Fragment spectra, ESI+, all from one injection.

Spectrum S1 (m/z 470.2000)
123.0798;31%[C8H11O+] 161.0953;25%[C11H13O+] 173.0957;29%[C12H13O+] 175.0746;25%[C11H11O2+] 177.0905;27%[C11H13O2+] 193.0853;25%[C11H13O3+] 241.1210;25%[C16H17O2+] 287.1267;24%[C17H19O4+] 297.1111;25% 297.1478;25%[C19H21O3+] 301.1423;23%[C18H21O4+] 315.1208;31% 325.1420;24%[C20H21O4+] 329.1363;32%[C19H21O5+] 343.1525;29%[C20H23O5+] 347.1482;26%[C19H23O6+] 357.1315;36%[C20H21O6+] 361.1643;28% 371.1465;35%[C21H23O6+] 375.1425;50%[C20H23O7+] 389.1568;32%[C21H25O7+] 403.1370;28%[C21H23O8+] 407.1685;39%[C21H27O8+] 417.1432;46% 417.1902;49% 421.1473;32%[C21H25O9+] 435.1599;100% 453.1752;37%
Result: Best ion formula, uncertain: C22H32NO10+. Estimated probability 0.87. tR 5.9 min.

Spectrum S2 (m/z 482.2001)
119.0852;25%[C9H11+] 135.0798;31%[C9H11O+] 175.0747;29%[C11H11O2+] 179.0696;25%[C10H11O3+] 185.0959;25%[C13H13O+] 187.1109;30%[C13H15O+] 213.0903;25%[C14H13O2+] 253.1210;28%[C17H17O2+] 271.0950;30%[C16H15O4+] 281.1169;28% 285.1112;27%[C17H17O4+] 299.1258;27%[C18H19O4+] 313.1418;31%[C19H21O4+] 327.1218;33% 341.1380;27% 355.1526;33%[C21H23O5+] 369.1310;26%[C21H21O6+] 369.1709;28% 387.1428;37%[C21H23O7+] 401.1544;49% 401.1967;29% 419.1687;44%[C22H27O8+] 429.1425;57% 429.1937;36% 433.1500;32% 447.1568;100% 447.2102;28% 465.1760;54%
Result: Ion C23H32NO10+, likely [M+NH4]+ of C23H28O10; structure open. This scan alone may not settle the call. Estimated probability 0.89. tR 5.8 min.

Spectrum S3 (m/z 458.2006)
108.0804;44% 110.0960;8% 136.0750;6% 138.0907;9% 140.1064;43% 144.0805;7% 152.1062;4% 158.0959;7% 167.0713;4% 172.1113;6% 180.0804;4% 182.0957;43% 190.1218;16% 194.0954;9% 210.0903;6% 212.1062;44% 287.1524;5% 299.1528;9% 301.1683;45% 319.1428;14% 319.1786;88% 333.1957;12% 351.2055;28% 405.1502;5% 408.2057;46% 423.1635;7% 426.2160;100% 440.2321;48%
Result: Best ion formula, uncertain: C21H32NO10+. This scan alone may not settle the call. tR 5.8 min.

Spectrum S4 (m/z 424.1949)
173.0953;21%[C12H13O+] 199.1105;22%[C14H15O+] 213.1260;20%[C15H17O+] 227.1060;19%[C15H15O2+] 241.1215;26%[C16H17O2+] 255.1366;25%[C17H19O2+] 257.1155;20%[C16H17O3+] 269.1160;21% 283.1314;30%[C18H19O3+] 301.1425;27%[C18H21O4+] 311.1269;34%[C19H19O4+] 315.1573;23%[C19H23O4+] 325.1419;20%[C20H21O4+] 325.1776;20% 329.1369;37%[C19H21O5+] 329.1738;19%[C20H25O4+] 343.1528;55%[C20H23O5+] 347.1488;30% 361.1254;18% 361.1634;45%[C20H25O6+] 371.1451;43% 371.1893;28% 375.1427;20%[C20H23O7+] 389.1195;28% 389.1592;100% 389.1972;22% 407.1286;42% 407.1722;65%
Result: Ion C21H30NO8+, likely [M+NH4]+ of C21H26O8; structure open. Estimated probability 0.92. tR 5.8 min.

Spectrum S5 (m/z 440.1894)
123.0800;19%[C8H11O+] 199.1118;23%[C14H15O+] 227.1062;19%[C15H15O2+] 253.1223;22% 267.1362;21%[C18H19O2+] 271.1314;25%[C17H19O3+] 285.1475;19%[C18H21O3+] 299.1262;29%[C18H19O4+] 301.1417;19%[C18H21O4+] 303.1209;24%[C17H19O5+] 313.1425;19%[C19H21O4+] 317.1367;29%[C18H21O5+] 327.1205;25%[C19H19O5+] 327.1583;20%[C20H23O4+] 331.1519;26%[C19H23O5+] 341.1736;23% 345.1320;35%[C19H21O6+] 359.1471;56%[C20H23O6+] 359.1848;20% 363.1427;33%[C19H23O7+] 373.1256;21%[C20H21O7+] 377.1583;46%[C20H25O7+] 387.1375;48% 387.1849;40% 391.1356;27% 405.1500;100% 405.1920;37% 423.1626;69%[C21H27O9+]
Result: Ion C21H30NO9+, likely [M+NH4]+ of C21H26O9; structure open. Estimated probability 0.96. tR 5.8 min.

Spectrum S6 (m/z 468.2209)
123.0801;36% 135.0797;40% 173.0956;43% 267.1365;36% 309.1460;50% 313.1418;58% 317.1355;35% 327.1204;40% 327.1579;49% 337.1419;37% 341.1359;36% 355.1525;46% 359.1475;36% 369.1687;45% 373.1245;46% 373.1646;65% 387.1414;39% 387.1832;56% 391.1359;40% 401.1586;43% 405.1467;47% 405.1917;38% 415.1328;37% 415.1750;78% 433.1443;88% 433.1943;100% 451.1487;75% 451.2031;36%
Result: Ion C23H34NO9+, likely [M+NH4]+ of C23H30O9; structure open. tR 5.9 min.

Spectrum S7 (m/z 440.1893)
149.0954;21%[C10H13O+] 215.1058;25%[C14H15O2+] 243.1371;21%[C16H19O2+] 257.1162;23%[C16H17O3+] 271.1314;24%[C17H19O3+] 275.1271;23%[C16H19O4+] 299.1259;34%[C18H19O4+] 301.1418;20%[C18H21O4+] 303.1208;25%[C17H19O5+] 313.1412;26%[C19H21O4+] 317.1369;36%[C18H21O5+] 327.1210;29%[C19H19O5+] 327.1581;26%[C20H23O4+] 341.1734;26% 345.1320;44%[C19H21O6+] 345.1700;24% 359.1471;46%[C20H23O6+] 359.1847;28% 363.1418;22%[C19H23O7+] 373.1263;29%[C20H21O7+] 377.1579;45%[C20H25O7+] 387.1371;46% 387.1842;42% 391.1354;38% 405.1494;100% 405.1919;45% 423.1599;58% 423.2058;22%
Result: Ion C21H30NO9+, likely [M+NH4]+ of C21H26O9; structure open. Estimated probability 0.96. tR 5.9 min.

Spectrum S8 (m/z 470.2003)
107.0852;26%[C8H11+] 144.0805;69% 151.0748;25%[C9H11O2+] 172.0748;56%[C11H10NO+] 201.0903;29%[C13H13O2+] 243.1004;30%[C15H15O3+] 257.1169;33%[C16H17O3+] 259.1309;26%[C16H19O3+] 279.1107;31% 301.1409;27% 315.1216;27% 329.1361;36%[C19H21O5+] 343.1523;27%[C20H23O5+] 347.1483;25%[C19H23O6+] 357.1314;37%[C20H21O6+] 371.1461;28% 371.1848;29% 375.1432;48%[C20H23O7+] 389.1582;48%[C21H25O7+] 393.1529;30%[C20H25O8+] 403.1332;35% 407.1721;35% 417.1428;50% 417.1909;40% 421.1482;32%[C21H25O9+] 435.1623;100%[C22H27O9+] 452.1537;61% 453.1767;37%
Result: Best ion formula, uncertain: C22H32NO10+. Estimated probability 0.88. tR 5.8 min.

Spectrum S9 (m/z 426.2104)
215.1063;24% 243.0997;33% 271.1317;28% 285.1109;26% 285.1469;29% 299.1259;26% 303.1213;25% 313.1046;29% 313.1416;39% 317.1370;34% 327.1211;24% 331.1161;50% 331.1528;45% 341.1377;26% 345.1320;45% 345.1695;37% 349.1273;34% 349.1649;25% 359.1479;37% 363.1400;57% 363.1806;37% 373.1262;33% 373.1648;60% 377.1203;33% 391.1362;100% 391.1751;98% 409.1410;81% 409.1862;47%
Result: Ion C21H32NO8+, likely [M+NH4]+ of C21H28O8; structure open. tR 5.8 min.

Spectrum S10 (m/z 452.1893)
107.0852;23%[C8H11+] 135.0800;21%[C9H11O+] 189.0899;22%[C12H13O2+] 227.1055;20%[C15H15O2+] 255.1008;22%[C16H15O3+] 269.1158;24%[C17H17O3+] 283.1319;22%[C18H19O3+] 295.1320;21%[C19H19O3+] 297.1101;22% 311.1259;36%[C19H19O4+] 315.1210;23%[C18H19O5+] 325.1425;24%[C20H21O4+] 327.1582;26%[C20H23O4+] 329.1369;22%[C19H21O5+] 343.1540;28% 353.1360;25%[C21H21O5+] 353.1741;22% 357.1319;36%[C20H21O6+] 371.1454;46% 371.1851;24% 375.1435;34%[C20H23O7+] 389.1550;57% 399.1335;44% 399.1858;37% 403.1358;22%[C21H23O8+] 417.1484;100% 417.1924;36% 435.1600;63%
Result: Ion C22H30NO9+, likely [M+NH4]+ of C22H26O9; structure open. Estimated probability 0.91. tR 5.8 min.

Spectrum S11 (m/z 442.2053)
161.0959;22%[C11H13O+] 173.0954;23%[C12H13O+] 227.1059;25%[C15H15O2+] 269.1158;30% 283.1316;27%[C18H19O3+] 287.1267;32% 301.1418;26%[C18H21O4+] 311.1257;24%[C19H19O4+] 319.1163;25% 319.1527;23%[C18H23O5+] 329.1367;48%[C19H21O5+] 333.1320;31%[C18H21O6+] 343.1522;25%[C20H23O5+] 347.1121;37%[C18H19O7+] 347.1461;38% 357.1317;22%[C20H21O6+] 361.1262;23%[C19H21O7+] 361.1632;52%[C20H25O6+] 371.1472;26%[C21H23O6+] 375.1426;29%[C20H23O7+] 379.1317;30% 379.1785;34% 389.1588;64%[C21H25O7+] 393.1593;35% 407.1295;41% 407.1731;100% 425.1374;22% 425.1867;49%
Result: Ion C21H32NO9+, likely [M+NH4]+ of C21H28O9; structure open. Estimated probability 0.95. tR 5.8 min.

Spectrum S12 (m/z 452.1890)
109.0645;25%[C7H9O+] 189.0906;34%[C12H13O2+] 201.0899;29%[C13H13O2+] 213.0903;23%[C14H13O2+] 245.1157;24%[C15H17O3+] 255.1370;29%[C17H19O2+] 283.1307;32%[C18H19O3+] 297.1465;34%[C19H21O3+] 301.1415;25%[C18H21O4+] 311.1257;32%[C19H19O4+] 311.1620;24%[C20H23O3+] 325.1409;29% 329.1371;39%[C19H21O5+] 343.1529;30%[C20H23O5+] 353.1364;24%[C21H21O5+] 353.1751;29% 357.1322;29%[C20H21O6+] 357.1686;30%[C21H25O5+] 371.1447;51% 371.1861;47% 375.1426;35%[C20H23O7+] 389.1547;54% 399.1357;43% 399.1844;41% 417.1452;98% 417.1913;75% 435.1600;100% 452.1954;29%
Result: Ion C22H30NO9+, likely [M+NH4]+ of C22H26O9; structure open. Estimated probability 0.91. tR 5.9 min.

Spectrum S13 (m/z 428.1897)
203.1058;22%[C13H15O2+] 215.1064;18%[C14H15O2+] 227.1063;23%[C15H15O2+] 241.1213;17% 245.1169;22%[C15H17O3+] 269.1163;17%[C17H17O3+] 273.1111;26% 287.1264;32%[C17H19O4+] 297.1473;19%[C19H21O3+] 301.1054;22%[C17H17O5+] 301.1420;19%[C18H21O4+] 305.1372;25%[C17H21O5+] 315.1204;25% 319.1520;19%[C18H23O5+] 329.1365;18%[C19H21O5+] 333.1316;42%[C18H21O6+] 347.1481;45%[C19H23O6+] 351.1428;25%[C18H23O7+] 361.1265;37%[C19H21O7+] 365.1581;43%[C19H25O7+] 375.1394;50% 375.1846;34% 379.1385;33% 393.1122;17% 393.1510;100% 393.1911;25% 411.1617;42% 428.1902;20%[C20H30NO9+ (precursor)]
Result: Ion C20H30NO9+, likely [M+NH4]+ of C20H26O9; structure open. Estimated probability 0.96. tR 5.8 min.

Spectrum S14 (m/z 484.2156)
99.0438;35%[C5H7O2+] 109.0644;40%[C7H9O+] 123.0801;37%[C8H11O+] 125.0592;38%[C7H9O2+] 163.0746;46%[C10H11O2+] 173.0955;37%[C12H13O+] 191.0692;36%[C11H11O3+] 201.0899;36%[C13H13O2+] 269.1163;48% 287.1249;35% 297.1465;38% 299.1263;40% 311.1259;43% 315.1211;42% 325.1417;48%[C20H21O4+] 329.1381;54% 343.1527;52%[C20H23O5+] 371.1478;63%[C21H23O6+] 375.1422;40%[C20H23O7+] 385.1629;38%[C22H25O6+] 389.1574;48%[C21H25O7+] 403.1775;53% 417.1531;41%[C22H25O8+] 421.1441;42% 421.1852;46%[C22H29O8+] 431.1662;78% 449.1837;100% 467.1917;40%
Result: Best ion formula, uncertain: C23H34NO10+. Estimated probability 0.77. tR 5.8 min.

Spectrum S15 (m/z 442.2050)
109.0645;21%[C7H9O+] 203.1057;23%[C13H15O2+] 231.1008;23%[C14H15O3+] 243.1001;23%[C15H15O3+] 259.1330;24% 283.1318;27%[C18H19O3+] 287.1261;26% 301.1045;22% 301.1422;27%[C18H21O4+] 315.1213;23%[C18H19O5+] 319.1530;22%[C18H23O5+] 329.1368;33%[C19H21O5+] 333.1674;23%[C19H25O5+] 347.1106;29%[C18H19O7+] 347.1479;44%[C19H23O6+] 357.1306;23%[C20H21O6+] 361.1258;25%[C19H21O7+] 361.1637;43%[C20H25O6+] 375.1436;48% 379.1317;28% 379.1779;36% 389.1586;55%[C21H25O7+] 393.1141;21% 393.1576;33% 407.1293;39% 407.1718;100% 425.1286;24% 425.1867;31%
Result: Ion C21H32NO9+, likely [M+NH4]+ of C21H28O9; structure open. Estimated probability 0.92. tR 5.9 min.

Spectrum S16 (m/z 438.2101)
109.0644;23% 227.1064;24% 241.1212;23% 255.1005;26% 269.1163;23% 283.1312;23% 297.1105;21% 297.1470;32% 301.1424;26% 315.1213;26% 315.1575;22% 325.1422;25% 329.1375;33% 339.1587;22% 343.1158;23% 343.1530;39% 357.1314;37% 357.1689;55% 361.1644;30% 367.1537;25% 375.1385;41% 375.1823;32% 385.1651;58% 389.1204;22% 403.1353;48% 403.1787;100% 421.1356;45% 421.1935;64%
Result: Best ion formula, uncertain: C22H32NO8+. This scan alone may not settle the call. tR 5.8 min.

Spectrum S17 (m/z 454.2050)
109.0644;19%[C7H9O+] 163.0747;21%[C10H11O2+] 189.0903;19%[C12H13O2+] 267.1375;22% 271.1314;21%[C17H19O3+] 285.1104;22% 285.1464;20%[C18H21O3+] 299.1266;30% 313.1058;19% 313.1416;28%[C19H21O4+] 317.1368;21%[C18H21O5+] 323.1263;23%[C20H19O4+] 327.1575;27%[C20H23O4+] 331.1537;22% 341.1374;39%[C20H21O5+] 355.1511;21% 359.1476;42%[C20H23O6+] 373.1633;47%[C21H25O6+] 377.1582;21%[C20H25O7+] 383.1474;24%[C22H23O6+] 387.1438;25% 391.1355;21% 391.1779;38% 401.1568;49%[C22H25O7+] 405.1515;20%[C21H25O8+] 419.1270;21% 419.1701;100% 437.1865;52%
Result: Ion C22H32NO9+, likely [M+NH4]+ of C22H28O9; structure open. Likely class: Prenol lipids. Estimated probability 0.92. tR 5.8 min.

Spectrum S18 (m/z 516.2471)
93.0571;3% 108.0804;67%[C7H10N+] 109.0645;3% 110.0959;5%[C7H12N+] 136.0752;8%[C8H10NO+] 138.0907;17%[C8H12NO+] 140.1064;19%[C8H14NO+] 144.0805;6%[C10H10N+] 152.1069;4%[C9H14NO+] 168.1013;18%[C9H14NO2+] 170.1172;4%[C9H16NO2+] 180.0798;11%[C13H10N+] 182.0957;35%[C13H12N+] 208.0751;6%[C14H10NO+] 210.0904;11%[C14H12NO+] 287.1179;4% 299.1531;19%[C21H19N2+] 315.1113;37%[C20H15N2O2+] 317.1272;15%[C20H17N2O2+] 317.1637;7%[C21H21N2O+] 345.1227;9%[C21H17N2O3+] 347.1387;11%[C21H19N2O3+] 349.1534;9%[C21H21N2O3+] 382.1901;5%[C25H24N3O+] 452.1949;27%[C28H26N3O3+] 466.2104;5%[C29H28N3O3+] 484.2215;100%[C29H30N3O4+] 516.2487;95%[C30H34N3O5+ (precursor)]
Result: Ion C30H34N3O5+, likely [M+H]+ of C30H33N3O5; structure open. Estimated probability 0.86. tR 5.9 min.

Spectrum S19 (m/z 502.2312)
87.0436;9%[C4H7O2+] 97.0644;4%[C6H9O+] 99.0439;19%[C5H7O2+] 107.0849;5%[C8H11+] 109.0646;8%[C7H9O+] 113.0595;4% 117.0542;26%[C5H9O3+] 124.0752;4%[C7H10NO+] 125.0593;4% 131.0699;4% 135.0799;4%[C9H11O+] 144.0807;13%[C10H10N+] 155.0699;4%[C8H11O3+] 163.0751;4% 167.0699;5%[C9H11O3+] 181.0854;4% 187.1112;4%[C13H15O+] 193.0858;4% 245.1167;4%[C15H17O3+] 287.1250;4% 301.1064;7%[C17H17O5+] 335.1742;13%[C21H23N2O2+] 389.1185;6% 389.1617;4% 449.1816;8% 467.1395;7% 470.2063;100%[C28H28N3O4+] 502.2302;12%[C29H32N3O5+ (precursor)]
Result: Best ion formula, uncertain: C29H32N3O5+. Estimated probability 0.54. tR 5.8 min.

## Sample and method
Source given for the study: environmental samples
Instrument: Q Exactive
Extract: solid phase extraction (PPL), methanol
Setting: Amazon rain-forest soil
Material: soil dissolved organic matter
Method: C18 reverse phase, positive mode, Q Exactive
Data set: Soil DOM
MassIVE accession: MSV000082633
